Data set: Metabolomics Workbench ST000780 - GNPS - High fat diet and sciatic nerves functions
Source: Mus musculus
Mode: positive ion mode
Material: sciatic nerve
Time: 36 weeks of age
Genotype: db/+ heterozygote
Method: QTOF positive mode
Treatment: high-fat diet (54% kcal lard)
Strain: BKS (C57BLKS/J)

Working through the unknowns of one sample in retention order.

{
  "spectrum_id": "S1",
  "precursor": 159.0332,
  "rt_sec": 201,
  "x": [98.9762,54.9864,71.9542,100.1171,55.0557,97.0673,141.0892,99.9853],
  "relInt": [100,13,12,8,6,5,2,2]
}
Likely inorganic or metal-containing ion.

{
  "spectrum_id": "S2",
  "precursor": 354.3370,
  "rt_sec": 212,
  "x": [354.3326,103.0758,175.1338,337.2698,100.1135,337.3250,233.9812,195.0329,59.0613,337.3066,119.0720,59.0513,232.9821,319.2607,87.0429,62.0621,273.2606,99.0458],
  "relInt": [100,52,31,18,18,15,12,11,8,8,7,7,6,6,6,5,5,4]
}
Fragments with one fitting formula: 100.1135 C6H14N+, 59.0613 C2H7N2+. No formula scored well. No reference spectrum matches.

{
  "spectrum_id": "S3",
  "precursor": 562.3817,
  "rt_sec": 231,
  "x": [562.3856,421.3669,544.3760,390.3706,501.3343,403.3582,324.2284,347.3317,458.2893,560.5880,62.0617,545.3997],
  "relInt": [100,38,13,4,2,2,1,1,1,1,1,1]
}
Tentatively the lipid LPE 24:2 (C29H56NO7P, [M+H]+).
Peak formulas, by exact mass: 403.3582 = C27H47O2+; 421.3669 = C27H49O3+; 501.3343 = C27H50O6P+; 544.3760 = C29H55NO6P+; 562.3856 = C29H57NO7P+ (precursor)

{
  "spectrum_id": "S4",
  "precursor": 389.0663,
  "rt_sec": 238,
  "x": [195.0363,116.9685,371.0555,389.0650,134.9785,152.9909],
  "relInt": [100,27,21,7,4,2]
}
Possibly a dimer of the ion at 195.0363. Losses from the precursor: H2O to 371.0555. Formula candidates: C13H18N4O6PS+ (score 0.19, explains 94%). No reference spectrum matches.

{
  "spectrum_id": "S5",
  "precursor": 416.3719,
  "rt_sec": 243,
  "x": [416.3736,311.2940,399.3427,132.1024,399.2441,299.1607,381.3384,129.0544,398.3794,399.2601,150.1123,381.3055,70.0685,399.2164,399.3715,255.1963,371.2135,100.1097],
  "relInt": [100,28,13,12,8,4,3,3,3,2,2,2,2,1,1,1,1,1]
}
Losses from the precursor: H2O + NH3 to 381.3384. Fragments with one fitting formula: 150.1123 C6H16NO3+. No formula scored well. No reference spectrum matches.

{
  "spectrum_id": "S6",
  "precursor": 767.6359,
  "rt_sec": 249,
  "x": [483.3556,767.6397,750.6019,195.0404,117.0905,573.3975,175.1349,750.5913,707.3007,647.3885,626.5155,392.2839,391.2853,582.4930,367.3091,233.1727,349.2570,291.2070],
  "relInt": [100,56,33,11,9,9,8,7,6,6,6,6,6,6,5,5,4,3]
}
Best ion formula, uncertain: C44H88NaO8+. This ion alone may not settle the call.

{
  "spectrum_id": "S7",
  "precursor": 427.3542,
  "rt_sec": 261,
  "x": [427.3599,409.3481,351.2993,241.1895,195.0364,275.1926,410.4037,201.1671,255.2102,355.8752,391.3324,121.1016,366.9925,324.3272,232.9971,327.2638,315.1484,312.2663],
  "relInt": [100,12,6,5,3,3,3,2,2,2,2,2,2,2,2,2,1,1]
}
Best ion formula, uncertain: C29H47O2+. The call may need more than this one scan.

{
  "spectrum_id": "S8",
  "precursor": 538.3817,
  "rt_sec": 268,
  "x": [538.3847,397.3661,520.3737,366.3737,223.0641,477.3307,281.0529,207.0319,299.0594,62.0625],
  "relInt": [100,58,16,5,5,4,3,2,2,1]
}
Tentatively the lipid LPE 22:0 (C27H56NO7P, [M+H]+).
Peak formulas, by exact mass: 366.3737 = C24H48NO+; 397.3661 = C25H49O3+; 520.3737 = C27H55NO6P+; 538.3847 = C27H57NO7P+ (precursor)

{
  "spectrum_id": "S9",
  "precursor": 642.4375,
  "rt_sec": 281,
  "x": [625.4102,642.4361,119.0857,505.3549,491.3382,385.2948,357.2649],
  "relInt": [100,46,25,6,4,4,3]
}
Formula candidates: C38H60NO7+ (score 0.52, explains 96%). The first would be C38H56O7 as [M+NH4]+. If C38H60NO7+: peaks explained: 625.4102 C38H57O7+, 505.3549 C30H49O6+, 491.3382 C29H47O6+, 119.0857 C9H11+. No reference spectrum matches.

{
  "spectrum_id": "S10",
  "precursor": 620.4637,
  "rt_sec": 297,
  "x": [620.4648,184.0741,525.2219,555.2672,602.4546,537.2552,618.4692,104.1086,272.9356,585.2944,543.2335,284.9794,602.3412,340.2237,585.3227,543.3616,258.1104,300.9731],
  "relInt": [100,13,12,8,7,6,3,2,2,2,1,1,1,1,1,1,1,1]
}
Best ion formula, uncertain: C33H67NO7P+.

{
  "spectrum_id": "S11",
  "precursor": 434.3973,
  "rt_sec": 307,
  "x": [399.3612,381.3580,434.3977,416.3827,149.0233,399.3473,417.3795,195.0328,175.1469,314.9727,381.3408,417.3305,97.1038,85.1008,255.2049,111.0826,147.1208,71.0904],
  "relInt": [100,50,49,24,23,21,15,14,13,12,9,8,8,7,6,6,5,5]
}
Best ion formula, uncertain: C28H52NO2+.

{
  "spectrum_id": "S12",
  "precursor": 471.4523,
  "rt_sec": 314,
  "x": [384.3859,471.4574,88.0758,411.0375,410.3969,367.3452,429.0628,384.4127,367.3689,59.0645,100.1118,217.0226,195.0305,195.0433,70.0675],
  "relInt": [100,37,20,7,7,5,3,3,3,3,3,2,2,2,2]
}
Fragments with one fitting formula: 88.0758 C4H10NO+. Formula candidates: C28H59N2O3+ (score 0.39, explains 55%). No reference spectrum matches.

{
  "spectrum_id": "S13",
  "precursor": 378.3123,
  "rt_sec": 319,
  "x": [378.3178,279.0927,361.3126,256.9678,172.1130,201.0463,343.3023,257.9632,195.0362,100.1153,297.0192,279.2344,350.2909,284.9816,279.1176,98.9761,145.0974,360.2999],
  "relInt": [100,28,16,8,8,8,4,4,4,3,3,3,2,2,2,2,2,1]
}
Fragments with one fitting formula: 172.1130 C12H14N+, 145.0974 C6H13N2O2+. No formula scored well. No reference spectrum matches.

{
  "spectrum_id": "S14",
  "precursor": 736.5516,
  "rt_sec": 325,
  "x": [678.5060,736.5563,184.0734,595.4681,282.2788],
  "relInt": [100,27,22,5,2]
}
Formula candidates: C46H74NO6+ (score 0.18, explains 87%); C39H79NO9P+ (score 0.13, explains 92%). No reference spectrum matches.

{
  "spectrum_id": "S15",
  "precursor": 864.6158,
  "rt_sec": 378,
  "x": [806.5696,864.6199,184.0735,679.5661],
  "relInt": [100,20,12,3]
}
Best ion formula, uncertain: C46H88NO11S+. What was isolated is the M+2 isotope of that ion.

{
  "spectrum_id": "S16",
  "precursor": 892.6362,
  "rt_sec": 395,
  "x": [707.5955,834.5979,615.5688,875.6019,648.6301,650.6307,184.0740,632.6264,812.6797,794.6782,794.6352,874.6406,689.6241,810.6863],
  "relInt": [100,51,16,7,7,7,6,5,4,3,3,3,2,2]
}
Best ion formula, uncertain: C48H92NO11S+. What was isolated is the M+2 isotope of that ion.

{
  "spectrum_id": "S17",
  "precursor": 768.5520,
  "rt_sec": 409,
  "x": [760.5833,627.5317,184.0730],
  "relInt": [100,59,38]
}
Best ion formula, uncertain: C43H79NO8P+.

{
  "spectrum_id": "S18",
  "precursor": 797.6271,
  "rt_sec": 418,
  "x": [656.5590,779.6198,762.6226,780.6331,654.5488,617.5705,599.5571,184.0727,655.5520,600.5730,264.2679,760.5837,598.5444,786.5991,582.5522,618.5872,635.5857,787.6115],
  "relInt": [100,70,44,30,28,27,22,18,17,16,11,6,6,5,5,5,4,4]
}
Losses from the precursor: H2O to 779.6198, C6H12O6 to 617.5705. No formula scored well. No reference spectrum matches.

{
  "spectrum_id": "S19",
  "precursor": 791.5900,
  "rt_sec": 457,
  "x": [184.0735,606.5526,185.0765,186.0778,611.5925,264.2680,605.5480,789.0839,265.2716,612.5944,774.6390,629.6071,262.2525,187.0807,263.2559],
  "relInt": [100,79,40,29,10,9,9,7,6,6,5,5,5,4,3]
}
Probably PC 34:2;O, C42H80NO9P, as [M+NH4]+.
Peak formulas, by exact mass: 184.0735 = C5H15NO4P+; 262.2525 = C18H32N+; 264.2680 = C18H34N+; 612.5944 = C38H78NO4+; 629.6071 = C39H81O5+

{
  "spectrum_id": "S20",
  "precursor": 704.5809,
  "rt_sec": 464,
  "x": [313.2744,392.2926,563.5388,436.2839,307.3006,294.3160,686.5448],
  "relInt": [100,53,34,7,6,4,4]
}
Best ion formula, uncertain: C43H78NO6+. This ion alone may not settle the call.
Peak formulas, by exact mass: 294.3160 = C20H40N+; 307.3006 = C21H39O+; 313.2744 = C19H37O3+; 392.2926 = C24H40O4+•; 563.5388 = C37H71O3+

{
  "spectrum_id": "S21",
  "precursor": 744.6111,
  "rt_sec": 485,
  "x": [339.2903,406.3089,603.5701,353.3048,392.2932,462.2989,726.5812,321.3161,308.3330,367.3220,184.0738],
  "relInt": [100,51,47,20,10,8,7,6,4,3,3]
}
Formula candidates: C46H82NO6+ (score 0.51, explains 94%). The first would be C46H78O6 as [M+NH4]+. If C46H82NO6+: peaks explained: 603.5701 C40H75O3+, 353.3048 C22H41O3+, 339.2903 C21H39O3+, 321.3161 C22H41O+, 308.3330 C21H42N+. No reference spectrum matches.

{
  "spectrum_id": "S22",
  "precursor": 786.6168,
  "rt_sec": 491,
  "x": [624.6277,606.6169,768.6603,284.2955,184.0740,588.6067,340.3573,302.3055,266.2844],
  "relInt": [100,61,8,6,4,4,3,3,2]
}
Best ion formula, uncertain: C46H85NNaO7+. This ion alone may not settle the call.
Peak formulas, by exact mass: 184.0740 = C10H11NNaO+; 284.2955 = C18H38NO+; 606.6169 = C40H80NO2+; 624.6277 = C40H82NO3+

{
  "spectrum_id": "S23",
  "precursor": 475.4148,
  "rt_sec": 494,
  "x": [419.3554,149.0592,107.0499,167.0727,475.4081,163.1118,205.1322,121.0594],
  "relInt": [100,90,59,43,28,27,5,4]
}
[M+H]+ of C31H54O3; a weak lead is octadecyl 3-(3-tert-butyl-4-hydroxyphenyl)propanoate, CCCCCCCCCCCCCCCCCCOC(=O)CCc1ccc(O)c(C(C)(C)C)c1 or something close to it. Likely class: Fatty Acyls.
Chance of each structure for C31H54O3 [M+H]+: octadecyl 3-(3-tert-butyl-4-hydroxyphenyl)propanoate, CCCCCCCCCCCCCCCCCCOC(=O)CCc1ccc(O)c(C(C)(C)C)c1: 0.58; tetradecyl 3-(3,5-ditert-butyl-4-hydroxyphenyl)propanoate, CCCCCCCCCCCCCCOC(=O)CCc1cc(C(C)(C)C)c(O)c(C(C)(C)C)c1: 0.06; octadecan-2-yl 3-(3-tert-butyl-4-hydroxyphenyl)propanoate, CCCCCCCCCCCCCCCCC(C)OC(=O)CCc1ccc(O)c(C(C)(C)C)c1: 0.04; octadecyl 3-(2-tert-butyl-4-hydroxyphenyl)propanoate, CCCCCCCCCCCCCCCCCCOC(=O)CCc1ccc(O)cc1C(C)(C)C: 0.04; not listed: 0.28
Peak formulas, by exact mass: 107.0499 = C7H7O+; 149.0592 = C9H9O2+; 163.1118 = C11H15O+; 419.3554 = C27H47O3+

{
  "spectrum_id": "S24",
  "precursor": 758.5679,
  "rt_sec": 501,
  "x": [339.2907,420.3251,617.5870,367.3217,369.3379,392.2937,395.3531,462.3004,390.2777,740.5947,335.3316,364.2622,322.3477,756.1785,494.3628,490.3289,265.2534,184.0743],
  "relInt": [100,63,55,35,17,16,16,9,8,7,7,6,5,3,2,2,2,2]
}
Best ion formula, uncertain: C42H81NO8P+.
Peak formulas, by exact mass: 322.3477 = C22H44N+; 335.3316 = C23H43O+; 339.2907 = C21H39O3+; 367.3217 = C23H43O3+; 369.3379 = C23H45O3+; 395.3531 = C25H47O3+; 420.3251 = C22H47NO4P+; 462.3004 = C23H45NO6P+; 617.5870 = C41H77O3+

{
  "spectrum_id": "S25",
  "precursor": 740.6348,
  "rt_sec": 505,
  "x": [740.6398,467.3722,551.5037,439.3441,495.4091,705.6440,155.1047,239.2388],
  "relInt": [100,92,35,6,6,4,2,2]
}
Best ion formula, uncertain: C44H86NO7+.
Peak formulas, by exact mass: 439.3441 = C26H47O5+; 467.3722 = C28H51O5+; 495.4091 = C30H55O5+; 551.5037 = C35H67O4+; 740.6398 = C44H86NO7+ (precursor)
